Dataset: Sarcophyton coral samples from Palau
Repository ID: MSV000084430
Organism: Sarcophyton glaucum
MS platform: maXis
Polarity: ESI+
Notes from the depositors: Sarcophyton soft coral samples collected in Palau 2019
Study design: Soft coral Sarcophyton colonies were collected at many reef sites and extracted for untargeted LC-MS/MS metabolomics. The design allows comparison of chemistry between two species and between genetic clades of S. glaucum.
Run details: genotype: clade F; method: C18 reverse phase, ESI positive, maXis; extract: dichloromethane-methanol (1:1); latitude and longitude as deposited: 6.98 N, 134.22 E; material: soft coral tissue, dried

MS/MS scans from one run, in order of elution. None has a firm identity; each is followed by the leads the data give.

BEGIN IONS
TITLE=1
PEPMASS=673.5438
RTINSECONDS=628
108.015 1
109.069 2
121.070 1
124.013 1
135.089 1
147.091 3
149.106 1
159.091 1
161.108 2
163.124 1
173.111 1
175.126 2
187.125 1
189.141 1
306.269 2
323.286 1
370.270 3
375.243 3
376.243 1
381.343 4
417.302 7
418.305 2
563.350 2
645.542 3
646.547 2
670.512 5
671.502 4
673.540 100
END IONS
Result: Best ion formula, uncertain: C42H73O6+. This scan alone may not settle the call.

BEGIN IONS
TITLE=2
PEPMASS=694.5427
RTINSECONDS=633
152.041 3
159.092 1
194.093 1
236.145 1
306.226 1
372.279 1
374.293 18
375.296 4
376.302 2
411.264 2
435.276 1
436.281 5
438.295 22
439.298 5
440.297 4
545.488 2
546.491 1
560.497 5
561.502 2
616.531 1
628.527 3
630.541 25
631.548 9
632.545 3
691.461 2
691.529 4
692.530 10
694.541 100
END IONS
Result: Likely inorganic or metal-containing ion. This scan alone may not settle the call.

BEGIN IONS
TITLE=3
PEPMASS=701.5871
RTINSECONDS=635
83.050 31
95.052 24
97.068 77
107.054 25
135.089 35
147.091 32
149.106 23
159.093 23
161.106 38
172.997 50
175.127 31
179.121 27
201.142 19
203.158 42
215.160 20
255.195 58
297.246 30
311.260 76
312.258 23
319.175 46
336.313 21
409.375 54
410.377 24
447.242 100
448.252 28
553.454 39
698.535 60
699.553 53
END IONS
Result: By mass alone: 147.091 C9H11N2+, 83.050 C5H7O+. Formula: undetermined. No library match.

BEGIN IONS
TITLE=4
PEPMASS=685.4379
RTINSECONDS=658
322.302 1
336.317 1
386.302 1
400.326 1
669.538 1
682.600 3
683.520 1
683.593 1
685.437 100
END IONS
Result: Best ion formula, uncertain: C42H63NaO4P+. This ion alone may not settle the call.

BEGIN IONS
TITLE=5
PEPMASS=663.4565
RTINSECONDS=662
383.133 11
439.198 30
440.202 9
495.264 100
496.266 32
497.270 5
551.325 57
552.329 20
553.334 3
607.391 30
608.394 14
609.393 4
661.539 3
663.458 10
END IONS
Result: Ion formula C42H64O4P+; adduct and structure open. This scan alone may not settle the call.

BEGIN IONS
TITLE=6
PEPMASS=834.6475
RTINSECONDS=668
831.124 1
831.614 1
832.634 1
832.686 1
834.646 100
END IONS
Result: Best ion formula, uncertain: C47H89NNaO9+. This ion alone may not settle the call.

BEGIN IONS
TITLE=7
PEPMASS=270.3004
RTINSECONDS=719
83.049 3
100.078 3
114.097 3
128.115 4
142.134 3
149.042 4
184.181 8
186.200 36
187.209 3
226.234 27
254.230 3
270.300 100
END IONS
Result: Formula: undetermined. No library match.

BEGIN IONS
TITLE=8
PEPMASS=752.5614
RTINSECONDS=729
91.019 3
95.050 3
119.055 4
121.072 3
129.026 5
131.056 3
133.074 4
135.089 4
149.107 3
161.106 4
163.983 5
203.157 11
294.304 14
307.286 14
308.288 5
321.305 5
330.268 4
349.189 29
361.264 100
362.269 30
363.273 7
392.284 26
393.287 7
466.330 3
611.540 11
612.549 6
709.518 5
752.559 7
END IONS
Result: Best ion formula, uncertain: C43H79NO7P+. This scan alone may not settle the call.

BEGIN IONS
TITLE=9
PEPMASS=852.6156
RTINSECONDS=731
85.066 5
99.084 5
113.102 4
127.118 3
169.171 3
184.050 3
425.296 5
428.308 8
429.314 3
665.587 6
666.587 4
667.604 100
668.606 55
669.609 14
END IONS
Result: Best ion formula, uncertain: C48H87NO9P+.
Peaks:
m/z 667.604 C45H79O3+ (loss of C3H8NO6P)
m/z 85.066 C5H9O+

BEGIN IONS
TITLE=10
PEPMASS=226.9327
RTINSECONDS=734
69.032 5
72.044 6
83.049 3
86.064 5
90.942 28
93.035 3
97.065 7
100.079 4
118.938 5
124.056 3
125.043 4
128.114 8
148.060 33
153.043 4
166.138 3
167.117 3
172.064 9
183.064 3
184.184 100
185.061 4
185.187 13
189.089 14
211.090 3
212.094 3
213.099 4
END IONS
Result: Likely inorganic or metal-containing ion. This scan alone may not settle the call.

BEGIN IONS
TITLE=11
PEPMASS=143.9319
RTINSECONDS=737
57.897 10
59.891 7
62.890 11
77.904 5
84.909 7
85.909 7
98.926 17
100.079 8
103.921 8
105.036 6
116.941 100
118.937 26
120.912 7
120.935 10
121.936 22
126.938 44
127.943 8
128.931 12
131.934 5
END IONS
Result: Likely inorganic or metal-containing ion.

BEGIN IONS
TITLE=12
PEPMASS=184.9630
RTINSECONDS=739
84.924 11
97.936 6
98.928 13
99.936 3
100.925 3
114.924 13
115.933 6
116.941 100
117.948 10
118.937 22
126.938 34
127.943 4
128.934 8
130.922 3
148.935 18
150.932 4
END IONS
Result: Likely inorganic or metal-containing ion.

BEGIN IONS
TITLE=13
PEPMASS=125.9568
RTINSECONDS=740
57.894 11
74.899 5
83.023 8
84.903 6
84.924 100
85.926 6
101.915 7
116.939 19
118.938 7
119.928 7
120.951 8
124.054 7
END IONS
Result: Likely inorganic or metal-containing ion.

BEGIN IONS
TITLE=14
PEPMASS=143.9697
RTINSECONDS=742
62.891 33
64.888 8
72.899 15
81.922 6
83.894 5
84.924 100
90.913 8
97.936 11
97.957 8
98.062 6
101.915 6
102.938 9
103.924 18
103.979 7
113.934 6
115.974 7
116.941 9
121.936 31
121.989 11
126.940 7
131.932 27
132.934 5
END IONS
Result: Likely inorganic or metal-containing ion.

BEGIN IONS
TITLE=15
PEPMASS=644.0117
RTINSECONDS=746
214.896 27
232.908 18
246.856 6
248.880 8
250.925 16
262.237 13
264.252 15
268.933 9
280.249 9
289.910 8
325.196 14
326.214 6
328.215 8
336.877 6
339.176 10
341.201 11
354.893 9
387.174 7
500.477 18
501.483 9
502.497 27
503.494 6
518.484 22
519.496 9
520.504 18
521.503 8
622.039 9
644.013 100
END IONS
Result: Likely inorganic or metal-containing ion. This scan alone may not settle the call.

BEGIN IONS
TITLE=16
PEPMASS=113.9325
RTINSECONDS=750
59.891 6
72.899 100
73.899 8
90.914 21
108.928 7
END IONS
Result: Likely inorganic or metal-containing ion.
